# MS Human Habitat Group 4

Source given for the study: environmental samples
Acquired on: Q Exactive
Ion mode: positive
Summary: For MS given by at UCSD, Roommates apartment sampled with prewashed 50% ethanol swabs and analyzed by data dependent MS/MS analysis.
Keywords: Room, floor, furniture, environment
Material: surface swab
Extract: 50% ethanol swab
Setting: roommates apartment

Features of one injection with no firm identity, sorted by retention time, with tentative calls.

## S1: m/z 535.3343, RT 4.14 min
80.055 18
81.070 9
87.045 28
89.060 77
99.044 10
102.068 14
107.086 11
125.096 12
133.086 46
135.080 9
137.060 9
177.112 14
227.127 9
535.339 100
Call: By mass alone: 107.086 C8H11+, 99.044 C5H7O2+, 89.060 C4H9O2+, 87.045 C4H7O2+, 81.070 C6H9+. Possible markers: 89.060 (polyethylene glycol unit). Formula: undetermined. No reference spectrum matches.

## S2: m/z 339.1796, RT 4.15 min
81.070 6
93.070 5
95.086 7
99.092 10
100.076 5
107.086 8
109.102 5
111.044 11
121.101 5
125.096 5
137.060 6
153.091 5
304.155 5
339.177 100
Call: By mass alone: 121.101 C9H13+, 111.044 C6H7O2+, 109.102 C8H13+, 107.086 C8H11+, 100.076 C5H10NO+, 99.092 C5H11N2+, 95.086 C7H11+, 93.070 C7H9+, 81.070 C6H9+. Formula: undetermined. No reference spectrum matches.

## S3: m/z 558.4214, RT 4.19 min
89.060 5 C4H9O2+
99.081 4 C6H11O+
115.076 9 C6H11O2+
117.091 100 C6H13O2+
118.094 7
175.133 43 C9H19O3+
176.136 5
233.174 15 C12H25O4+
Call: Tentatively PPG (9), CC(O)COC(C)COC(C)COC(C)COC(C)COC(C)COC(C)COC(C)COC(C)CO (C27H56O10, [M+NH4]+).
Ranked candidates for C27H56O10 [M+NH4]+: PPG (9), CC(O)COC(C)COC(C)COC(C)COC(C)COC(C)COC(C)COC(C)COC(C)CO 0.66; something else 0.34

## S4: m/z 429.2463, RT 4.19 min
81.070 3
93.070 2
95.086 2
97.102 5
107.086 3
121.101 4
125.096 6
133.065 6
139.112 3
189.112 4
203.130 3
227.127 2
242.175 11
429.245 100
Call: By mass alone: 121.101 C9H13+, 107.086 C8H11+, 97.102 C7H13+, 95.086 C7H11+, 93.070 C7H9+, 81.070 C6H9+. Formula: undetermined. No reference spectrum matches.

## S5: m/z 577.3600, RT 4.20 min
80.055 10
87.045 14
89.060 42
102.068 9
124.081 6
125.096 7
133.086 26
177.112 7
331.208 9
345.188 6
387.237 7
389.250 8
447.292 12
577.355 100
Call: By mass alone: 89.060 C4H9O2+, 87.045 C4H7O2+. Possible markers: 89.060 (polyethylene glycol unit). Formula: undetermined. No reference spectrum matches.

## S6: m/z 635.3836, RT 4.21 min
80.055 19
87.045 36 C4H7O2+
89.060 100 C4H9O2+ from *CCOCCO
102.068 20
117.091 7 C6H13O2+
124.081 12
125.096 6 C8H13O+
133.086 59
146.094 7
156.102 7
177.112 22 C8H17O4+ from *CCOCCOCCOCCO
221.138 6 C10H21O5+ from *CCOCCOCCOCCOCCO
227.127 9 C12H19O4+
635.382 12 precursor
Call: [M+H]+ of C28H58O15, probably HO-PEG14-OH, OCCOCCOCCOCCOCCOCCOCCOCCOCCOCCOCCOCCOCCOCCO. Likely class: Organooxygen compounds. A better scan would help confirm this.
Ranked candidates for C28H58O15 [M+H]+: HO-PEG14-OH, OCCOCCOCCOCCOCCOCCOCCOCCOCCOCCOCCOCCOCCOCCO 0.77; something else 0.23

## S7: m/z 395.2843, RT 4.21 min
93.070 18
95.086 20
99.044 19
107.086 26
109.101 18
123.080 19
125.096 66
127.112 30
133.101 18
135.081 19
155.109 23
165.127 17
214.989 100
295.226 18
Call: By mass alone: 135.081 C9H11O+, 109.101 C8H13+, 107.086 C8H11+, 99.044 C5H7O2+, 95.086 C7H11+, 93.070 C7H9+. Formula: undetermined. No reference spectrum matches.

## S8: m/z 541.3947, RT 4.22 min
89.060 7 C4H9O2+
97.065 5 C6H9O+
99.081 5 C6H11O+
115.076 10 C6H11O2+
117.091 100 C6H13O2+
118.094 7
175.133 29 C9H19O3+
233.174 8 C12H25O4+
447.347 5
Call: Tentatively PPG (9), CC(O)COC(C)COC(C)COC(C)COC(C)COC(C)COC(C)COC(C)COC(C)CO (C27H56O10, [M+H]+). Likely class: Organooxygen compounds.
Ranked candidates for C27H56O10 [M+H]+: PPG (9), CC(O)COC(C)COC(C)COC(C)COC(C)COC(C)COC(C)COC(C)COC(C)CO 0.66; something else 0.34

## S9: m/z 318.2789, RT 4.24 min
91.055 56 C7H7+
92.058 4
95.086 3 C7H11+
101.060 8
111.044 8
129.055 7
135.117 3 C10H15+
147.065 4
153.127 3 C10H17O+
212.237 3 C14H30N+
226.216 29 C14H28NO+
227.219 5
228.232 10 C14H30NO+
318.279 100 precursor
Call: C21H36NO+; most likely C21H36NO as [M]+. No structure assigned.
Ranked candidates for C21H36NO [M]+: CC(=O)CCCCCCCCCC[N+](C)(C)Cc1ccccc1 (in silico) 0.21; something else 0.79

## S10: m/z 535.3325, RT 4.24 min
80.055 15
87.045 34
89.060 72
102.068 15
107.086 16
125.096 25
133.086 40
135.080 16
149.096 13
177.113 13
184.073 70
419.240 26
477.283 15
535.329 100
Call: By mass alone: 149.096 C10H13O+, 107.086 C8H11+, 89.060 C4H9O2+, 87.045 C4H7O2+. Possible markers: 89.060 (polyethylene glycol unit). Formula: undetermined. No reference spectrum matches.

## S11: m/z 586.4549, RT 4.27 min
80.055 19
87.045 33 C4H7O2+
89.060 100 C4H9O2+
102.068 18
115.077 10
117.091 55 C6H13O2+
124.081 14
125.096 15 C8H13O+
131.070 28 C6H11O3+
133.086 60
157.122 15 C9H17O2+
175.133 22 C9H19O3+
177.112 21 C8H17O4+
227.127 13 C12H19O4+
Call: C29H64NO10+; most likely C29H60O10 as [M+NH4]+. No structure assigned. Likely class: Organooxygen compounds.

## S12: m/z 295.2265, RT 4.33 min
81.070 56 C6H9+
93.070 46 C7H9+
95.086 77 C7H11+
99.081 34 C6H11O+
107.086 57 C8H11+
109.101 52 C8H13+
121.101 58 C9H13+
123.081 28 C8H11O+
125.096 34 C8H13O+
135.117 40 C10H15+
171.138 96 C10H19O2+
177.164 49 C13H21+
211.075 100
277.220 70
Call: C18H31O3+; most likely C18H30O3 as [M+H]+. No structure assigned.

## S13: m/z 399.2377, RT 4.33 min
81.070 23 C6H9+
83.086 29 C6H11+
95.086 16 C7H11+
97.102 64 C7H13+
107.086 25 C8H11+
109.101 100 C8H13+
125.096 84 C8H13O+
135.080 15 C9H11O+
173.117 23 C9H17O3+
189.112 61 C9H17O4+
227.127 47 C12H19O4+
235.096 16
240.232 70
399.237 77 precursor
Call: C21H35O7+; most likely C21H34O7 as [M+H]+. No structure assigned.

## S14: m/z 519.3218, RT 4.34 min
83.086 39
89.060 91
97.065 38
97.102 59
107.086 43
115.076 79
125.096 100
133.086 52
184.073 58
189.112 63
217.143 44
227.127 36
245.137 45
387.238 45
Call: By mass alone: 115.076 C6H11O2+, 107.086 C8H11+, 97.102 C7H13+, 97.065 C6H9O+, 89.060 C4H9O2+, 83.086 C6H11+. Possible markers: 89.060 (polyethylene glycol unit). Formula: undetermined. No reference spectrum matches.

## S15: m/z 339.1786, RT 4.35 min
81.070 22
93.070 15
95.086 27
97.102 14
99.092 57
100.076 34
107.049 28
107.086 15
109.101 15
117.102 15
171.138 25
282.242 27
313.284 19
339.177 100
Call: By mass alone: 117.102 C5H13N2O+, 109.101 C8H13+, 107.086 C8H11+, 107.049 C7H7O+, 100.076 C5H10NO+, 99.092 C5H11N2+, 97.102 C7H13+, 95.086 C7H11+, 93.070 C7H9+, 81.070 C6H9+. Formula: undetermined. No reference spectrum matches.

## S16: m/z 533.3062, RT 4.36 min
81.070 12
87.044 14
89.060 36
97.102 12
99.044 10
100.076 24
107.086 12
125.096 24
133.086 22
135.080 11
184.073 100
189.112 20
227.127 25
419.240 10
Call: By mass alone: 125.096 C8H13O+, 107.086 C8H11+, 100.076 C5H10NO+, 99.044 C5H7O2+, 97.102 C7H13+, 89.060 C4H9O2+, 87.044 C4H7O2+, 81.070 C6H9+. Possible markers: 89.060 (polyethylene glycol unit). Formula: undetermined. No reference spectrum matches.

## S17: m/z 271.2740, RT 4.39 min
240.232 100 C15H30NO+
241.235 21
254.247 14 C16H32NO+
271.274 40 precursor
Call: [M+H]+ of C16H34N2O; a weak lead is N-[3-(methylamino)propyl]dodecanamide, CCCCCCCCCCCC(=O)NCCCNC or something close to it.
Ranked candidates for C16H34N2O [M+H]+: N-[3-(methylamino)propyl]dodecanamide, CCCCCCCCCCCC(=O)NCCCNC 0.65; something else 0.35

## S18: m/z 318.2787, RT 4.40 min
85.102 4 C6H13+
87.044 2
91.055 51 C7H7+
92.058 4
113.096 7 C7H13O+
115.039 3
183.174 8 C12H23O+
226.216 30 C14H28NO+
227.220 6
318.279 100 precursor
Call: C21H36NO+; most likely C21H36NO as [M]+. No structure assigned.
Ranked candidates for C21H36NO [M]+: CC(=O)CCCCCCCCCC[N+](C)(C)Cc1ccccc1 (in silico) 0.10; something else 0.90

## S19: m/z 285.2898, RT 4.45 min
240.232 100 C15H30NO+
241.235 20
285.290 60 precursor
Call: Likely N-[3-(Dimethylamino)propyl]dodecanamide, CCCCCCCCCCCC(=O)NCCCN(C)C or a close isomer (C17H36N2O, [M+H]+). Likely class: Fatty Acyls.
Ranked candidates for C17H36N2O [M+H]+: N-[3-(Dimethylamino)propyl]dodecanamide, CCCCCCCCCCCC(=O)NCCCN(C)C 0.74; something else 0.26

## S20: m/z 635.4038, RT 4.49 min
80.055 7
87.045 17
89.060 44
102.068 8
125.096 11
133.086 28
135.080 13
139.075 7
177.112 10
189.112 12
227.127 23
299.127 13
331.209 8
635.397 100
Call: By mass alone: 125.096 C8H13O+, 89.060 C4H9O2+, 87.045 C4H7O2+. Possible markers: 89.060 (polyethylene glycol unit). Formula: undetermined. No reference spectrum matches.

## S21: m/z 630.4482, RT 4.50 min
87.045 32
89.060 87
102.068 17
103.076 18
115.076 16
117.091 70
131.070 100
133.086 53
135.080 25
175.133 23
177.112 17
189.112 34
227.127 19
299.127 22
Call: Tentative formulas, best first: C34H65NO7P+ 0.52. If right, neutral C34H64NO7P, [M+H]+. Assuming C34H65NO7P+: fragments: 227.127 C12H19O4+, 189.112 C9H17O4+, 175.133 C9H19O3+, 135.080 C9H11O+, 131.070 C6H11O3+, 117.091 C6H13O2+, 115.076 C6H11O2+, 103.076 C5H11O2+, 87.045 C4H7O2+. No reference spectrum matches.

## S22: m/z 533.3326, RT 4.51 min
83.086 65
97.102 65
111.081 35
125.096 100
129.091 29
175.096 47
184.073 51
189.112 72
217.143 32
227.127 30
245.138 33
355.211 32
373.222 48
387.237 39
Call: By mass alone: 111.081 C7H11O+, 97.102 C7H13+, 83.086 C6H11+. Tentative formulas, best first: C28H45N4O6+ 0.13. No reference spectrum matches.

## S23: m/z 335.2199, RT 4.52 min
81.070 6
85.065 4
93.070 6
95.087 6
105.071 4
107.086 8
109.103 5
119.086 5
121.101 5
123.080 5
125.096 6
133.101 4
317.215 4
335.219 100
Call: By mass alone: 125.096 C8H13O+, 121.101 C9H13+, 119.086 C9H11+, 107.086 C8H11+, 93.070 C7H9+, 85.065 C5H9O+, 81.070 C6H9+. Formula: undetermined. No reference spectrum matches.

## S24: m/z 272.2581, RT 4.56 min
85.102 2 C6H13+
104.071 21 C4H10NO2+
240.232 2 C15H30NO+
272.258 100 precursor
Call: Likely 2-(Dodecyldimethylammonio)acetate, CCCCCCCCCCCC[N+](C)(C)CC(=O)[O-] or a close isomer (C16H33NO2, [M+H]+). Likely class: Carboxylic acids and derivatives.
Ranked candidates for C16H33NO2 [M+H]+: 2-(Dodecyldimethylammonio)acetate, CCCCCCCCCCCC[N+](C)(C)CC(=O)[O-] 0.79; something else 0.21

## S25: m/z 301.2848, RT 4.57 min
240.232 100 C15H30NO+
241.235 20
301.284 13 precursor
Call: Likely lauramidopropyl dimethylamine oxide, CCCCCCCCCCCC(=O)NCCC[N+](C)(C)[O-] or a close isomer (C17H36N2O2, [M+H]+). Likely class: Fatty Acyls.
Ranked candidates for C17H36N2O2 [M+H]+: lauramidopropyl dimethylamine oxide, CCCCCCCCCCCC(=O)NCCC[N+](C)(C)[O-] 0.75; something else 0.25

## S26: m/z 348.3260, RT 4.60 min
91.055 37 C7H7+
101.060 11
111.044 15
119.086 9 C9H11+
129.055 12
147.065 9
149.132 8 C11H17+
167.143 7 C11H19O+
185.153 10
256.263 23 C16H34NO+
257.266 4
295.191 4
313.201 5
348.326 100 precursor
Call: C23H42NO+; most likely C23H42NO as [M]+. No structure assigned.

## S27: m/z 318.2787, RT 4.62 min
81.070 9 C6H9+
83.086 7 C6H11+
91.055 52 C7H7+
95.086 11 C7H11+
109.101 10 C8H13+
113.060 30
127.112 11 C8H15O+
136.112 12 C9H14N+
153.127 9 C10H17O+
183.174 90 C12H23O+
184.178 14
226.216 11 C14H28NO+
240.232 7 C15H30NO+
318.279 100 precursor
Call: C21H36NO+; most likely C21H36NO as [M]+. No structure assigned.
Ranked candidates for C21H36NO [M]+: CCCCCCCCC(=O)CCC[N+](C)(C)Cc1ccccc1 (in silico) 0.13; something else 0.87

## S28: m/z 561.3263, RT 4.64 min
83.086 63 C6H11+
97.101 64 C7H13+
111.081 36 C7H11O+
125.096 100 C8H13O+
175.096 58 C8H15O4+
189.112 99 C9H17O4+
213.112 48 C11H17O4+
227.127 88 C12H19O4+
245.138 32 C12H21O5+
355.211 38 C19H31O6+
373.221 38 C19H33O7+
401.216 29 C20H33O8+
525.305 27 C28H45O9+
561.326 27 precursor
Call: Tentative composition C28H49O11+.

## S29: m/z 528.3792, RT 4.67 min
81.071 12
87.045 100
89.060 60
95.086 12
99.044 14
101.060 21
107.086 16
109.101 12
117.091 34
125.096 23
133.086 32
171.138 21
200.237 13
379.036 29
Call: By mass alone: 125.096 C8H13O+, 117.091 C6H13O2+, 109.101 C8H13+, 107.086 C8H11+, 101.060 C5H9O2+, 99.044 C5H7O2+, 95.086 C7H11+, 89.060 C4H9O2+, 87.045 C4H7O2+. Possible markers: 89.060 (polyethylene glycol unit). Formula: undetermined. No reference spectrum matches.
